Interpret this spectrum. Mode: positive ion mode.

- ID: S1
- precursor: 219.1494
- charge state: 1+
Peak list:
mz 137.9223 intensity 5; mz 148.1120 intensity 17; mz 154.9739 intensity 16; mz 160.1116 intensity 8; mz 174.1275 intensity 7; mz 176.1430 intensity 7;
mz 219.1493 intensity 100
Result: Ion C13H19N2O+, likely [M+H]+ of C13H18N2O; structure open. This scan alone may not settle the call. Eluted at 491 s.
Fragment ions: 219.1493: C13H19N2O+ (precursor) | 176.1430: C12H18N+ (loss of HNCO) | 174.1275: C12H16N+ (loss of CH3NO) | 160.1116: C11H14N+ (loss of C2H5NO) | 148.1120: C10H14N+ (loss of C3H5NO)

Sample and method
Sample origin: Rattus norvegicus
MS platform: Q Exactive
Material: cecum
Method: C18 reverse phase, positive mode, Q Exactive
Extract: 50% MeOH
Setting: site NY
Title: CMI - SEED - Cecum Metabolomics
Tags: rat, cecum, SEED, CMI
